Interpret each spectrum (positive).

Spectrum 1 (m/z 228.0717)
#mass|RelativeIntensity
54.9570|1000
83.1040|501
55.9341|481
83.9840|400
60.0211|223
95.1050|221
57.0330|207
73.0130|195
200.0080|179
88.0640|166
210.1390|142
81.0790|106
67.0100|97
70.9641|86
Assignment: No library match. Formula: undetermined. RT 98 s.

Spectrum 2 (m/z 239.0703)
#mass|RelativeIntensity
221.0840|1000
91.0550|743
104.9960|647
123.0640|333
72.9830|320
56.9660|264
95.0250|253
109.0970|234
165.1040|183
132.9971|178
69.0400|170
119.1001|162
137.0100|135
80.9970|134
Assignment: Tentative composition C15H11O3+. RT 97 s.

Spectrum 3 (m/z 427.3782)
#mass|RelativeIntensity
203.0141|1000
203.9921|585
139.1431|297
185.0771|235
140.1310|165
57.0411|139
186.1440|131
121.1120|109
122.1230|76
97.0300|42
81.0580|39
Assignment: Ion formula C26H51O4+; adduct and structure open. This scan alone may not settle the call. Much of the strong signal is not assigned to this ion. RT 98 s.

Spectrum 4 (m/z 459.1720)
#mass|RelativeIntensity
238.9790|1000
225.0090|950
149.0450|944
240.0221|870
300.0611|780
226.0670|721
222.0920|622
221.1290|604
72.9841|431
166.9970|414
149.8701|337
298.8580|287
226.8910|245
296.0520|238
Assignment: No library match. Formula: undetermined. RT 102 s.

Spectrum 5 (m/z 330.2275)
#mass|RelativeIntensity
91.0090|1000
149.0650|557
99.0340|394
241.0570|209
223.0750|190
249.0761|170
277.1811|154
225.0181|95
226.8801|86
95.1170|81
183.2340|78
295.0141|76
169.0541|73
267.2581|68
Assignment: Tentative composition C17H32NO5+. Much of the strong signal is not assigned to this ion. RT 99 s.

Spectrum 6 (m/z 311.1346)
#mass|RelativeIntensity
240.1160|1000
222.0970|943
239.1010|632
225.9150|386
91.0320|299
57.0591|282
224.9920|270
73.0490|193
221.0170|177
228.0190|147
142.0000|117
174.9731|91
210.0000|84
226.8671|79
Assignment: Reads as siloxane background ion. This scan alone may not settle the call. (p = 0.93). RT 97 s.

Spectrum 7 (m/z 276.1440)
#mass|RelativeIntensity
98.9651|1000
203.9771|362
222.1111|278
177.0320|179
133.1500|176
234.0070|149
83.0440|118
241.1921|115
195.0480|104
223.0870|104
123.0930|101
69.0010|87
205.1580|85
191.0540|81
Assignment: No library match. Formula: undetermined. Losses from the precursor: 3 H2O to 222.1111. RT 101 s.

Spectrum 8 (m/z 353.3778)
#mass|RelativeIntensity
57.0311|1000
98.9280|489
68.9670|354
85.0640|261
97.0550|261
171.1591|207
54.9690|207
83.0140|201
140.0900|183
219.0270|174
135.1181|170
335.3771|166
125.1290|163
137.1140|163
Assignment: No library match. Formula: undetermined. RT 99 s.

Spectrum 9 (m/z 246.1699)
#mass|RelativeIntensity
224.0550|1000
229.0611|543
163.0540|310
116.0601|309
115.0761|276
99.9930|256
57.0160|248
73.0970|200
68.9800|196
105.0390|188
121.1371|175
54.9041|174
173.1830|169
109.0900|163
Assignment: Tentative composition C12H24NO4+. Much of the strong signal is not assigned to this ion. RT 97 s.

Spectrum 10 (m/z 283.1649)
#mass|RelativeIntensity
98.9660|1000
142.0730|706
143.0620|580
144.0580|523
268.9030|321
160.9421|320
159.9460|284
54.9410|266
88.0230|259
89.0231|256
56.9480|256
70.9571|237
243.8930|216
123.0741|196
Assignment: Tentative composition C14H23N2O4+. This scan alone may not settle the call. Much of the strong signal is not assigned to this ion. RT 100 s.

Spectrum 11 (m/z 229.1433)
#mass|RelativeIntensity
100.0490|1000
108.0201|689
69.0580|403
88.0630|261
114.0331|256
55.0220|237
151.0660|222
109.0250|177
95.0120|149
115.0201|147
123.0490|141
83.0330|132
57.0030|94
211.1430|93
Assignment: Tentative composition C12H21O4+. Another ion of the same compound would help confirm this. Much of the strong signal is not assigned to this ion. RT 98 s.

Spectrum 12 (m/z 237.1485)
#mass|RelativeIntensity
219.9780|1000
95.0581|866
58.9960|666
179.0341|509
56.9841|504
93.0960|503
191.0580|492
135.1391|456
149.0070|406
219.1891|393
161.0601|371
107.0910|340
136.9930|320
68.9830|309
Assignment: Tentative composition C14H21O3+. This scan alone may not settle the call. Much of the strong signal is not assigned to this ion. RT 97 s.

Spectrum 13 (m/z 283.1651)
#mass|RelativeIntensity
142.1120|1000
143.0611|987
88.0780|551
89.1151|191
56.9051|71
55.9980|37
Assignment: Tentative composition C14H23N2O4+. This scan alone may not settle the call. Much of the strong signal is not assigned to this ion. RT 98 s.

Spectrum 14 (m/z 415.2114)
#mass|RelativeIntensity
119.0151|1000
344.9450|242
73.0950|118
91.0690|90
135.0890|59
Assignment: Tentative composition C24H31O6+. This scan alone may not settle the call. Much of the strong signal is not assigned to this ion. RT 100 s.

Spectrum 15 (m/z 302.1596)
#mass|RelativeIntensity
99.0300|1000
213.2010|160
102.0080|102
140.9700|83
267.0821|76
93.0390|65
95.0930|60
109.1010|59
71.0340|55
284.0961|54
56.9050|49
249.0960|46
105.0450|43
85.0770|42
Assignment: Ion formula C14H24NO6+; adduct and structure open. This scan alone may not settle the call. RT 102 s.

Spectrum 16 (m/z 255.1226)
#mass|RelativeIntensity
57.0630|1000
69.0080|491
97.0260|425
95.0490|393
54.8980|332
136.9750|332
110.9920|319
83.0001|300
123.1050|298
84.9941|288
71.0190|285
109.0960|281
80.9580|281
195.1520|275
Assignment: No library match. Formula: undetermined. RT 99 s.

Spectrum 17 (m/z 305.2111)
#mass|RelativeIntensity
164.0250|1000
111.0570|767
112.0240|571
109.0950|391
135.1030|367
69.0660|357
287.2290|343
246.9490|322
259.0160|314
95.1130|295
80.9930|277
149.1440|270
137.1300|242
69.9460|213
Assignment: Tentative composition C19H29O3+. Much of the strong signal is not assigned to this ion. RT 99 s.

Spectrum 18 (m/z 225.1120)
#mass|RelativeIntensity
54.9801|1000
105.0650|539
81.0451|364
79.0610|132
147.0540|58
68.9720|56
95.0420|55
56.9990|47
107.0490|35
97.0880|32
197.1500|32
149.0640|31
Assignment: Ion formula C12H17O4+; adduct and structure open. This scan alone may not settle the call. Much of the strong signal is not assigned to this ion. RT 102 s.

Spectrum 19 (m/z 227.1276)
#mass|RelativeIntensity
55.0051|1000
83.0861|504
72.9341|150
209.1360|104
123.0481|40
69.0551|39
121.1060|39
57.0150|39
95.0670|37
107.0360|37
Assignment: Tentative composition C12H19O4+. Much of the strong signal is not assigned to this ion. RT 98 s.

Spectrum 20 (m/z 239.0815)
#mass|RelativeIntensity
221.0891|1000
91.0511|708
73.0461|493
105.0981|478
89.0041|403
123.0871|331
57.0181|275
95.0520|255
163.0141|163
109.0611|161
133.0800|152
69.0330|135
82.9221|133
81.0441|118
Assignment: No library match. Formula: undetermined. RT 98 s.

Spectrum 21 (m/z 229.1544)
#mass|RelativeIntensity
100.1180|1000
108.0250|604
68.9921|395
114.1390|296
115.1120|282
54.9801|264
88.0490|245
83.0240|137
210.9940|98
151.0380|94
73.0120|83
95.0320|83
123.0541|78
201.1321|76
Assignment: Tentative composition C11H21N2O3+. This scan alone may not settle the call. Much of the strong signal is not assigned to this ion. RT 100 s.

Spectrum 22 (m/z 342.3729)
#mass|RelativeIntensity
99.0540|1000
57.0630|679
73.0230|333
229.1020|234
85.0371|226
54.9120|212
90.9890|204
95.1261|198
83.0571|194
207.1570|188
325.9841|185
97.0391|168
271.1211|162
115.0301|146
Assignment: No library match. Formula: undetermined. RT 99 s.

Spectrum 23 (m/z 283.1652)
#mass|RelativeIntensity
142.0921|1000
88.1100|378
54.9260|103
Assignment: Tentative composition C14H23N2O4+. This scan alone may not settle the call. Much of the strong signal is not assigned to this ion. RT 97 s.

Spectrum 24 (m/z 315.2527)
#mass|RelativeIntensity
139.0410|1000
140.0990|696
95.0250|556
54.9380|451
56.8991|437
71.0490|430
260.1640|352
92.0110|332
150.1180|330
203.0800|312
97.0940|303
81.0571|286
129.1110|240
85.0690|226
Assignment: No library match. Formula: undetermined. RT 102 s.

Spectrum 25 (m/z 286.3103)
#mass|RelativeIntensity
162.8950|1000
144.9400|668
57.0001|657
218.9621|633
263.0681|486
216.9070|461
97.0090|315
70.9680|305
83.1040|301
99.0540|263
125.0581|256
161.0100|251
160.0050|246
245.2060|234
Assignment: Tentative composition C18H40NO+. Much of the strong signal is not assigned to this ion. RT 97 s.

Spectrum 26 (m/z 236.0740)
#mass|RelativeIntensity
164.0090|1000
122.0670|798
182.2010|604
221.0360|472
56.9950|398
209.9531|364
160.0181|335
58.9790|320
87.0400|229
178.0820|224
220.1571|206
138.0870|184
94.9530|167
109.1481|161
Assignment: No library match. Formula: undetermined. RT 97 s.

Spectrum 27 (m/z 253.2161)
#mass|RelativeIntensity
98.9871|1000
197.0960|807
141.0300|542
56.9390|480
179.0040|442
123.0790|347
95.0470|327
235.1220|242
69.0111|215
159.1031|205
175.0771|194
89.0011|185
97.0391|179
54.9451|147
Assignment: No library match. Formula: undetermined. RT 97 s.

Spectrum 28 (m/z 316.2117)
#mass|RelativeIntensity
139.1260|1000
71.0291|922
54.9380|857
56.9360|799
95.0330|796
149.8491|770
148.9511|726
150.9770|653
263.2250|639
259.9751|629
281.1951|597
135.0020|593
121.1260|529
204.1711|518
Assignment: Tentative composition C16H30NO5+. Much of the strong signal is not assigned to this ion. RT 99 s.

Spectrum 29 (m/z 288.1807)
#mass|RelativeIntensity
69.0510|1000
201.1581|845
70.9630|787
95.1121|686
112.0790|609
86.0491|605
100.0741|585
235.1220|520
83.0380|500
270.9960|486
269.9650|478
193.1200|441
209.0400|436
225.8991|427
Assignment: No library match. Formula: undetermined. RT 98 s.

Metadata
Organism: Homo sapiens
MS platform: Orbitrap Eclipse
Run details: material: plasma (NIST SRM 1950 reference material); method: MS/MS in quadrupole linear ion trap
Project: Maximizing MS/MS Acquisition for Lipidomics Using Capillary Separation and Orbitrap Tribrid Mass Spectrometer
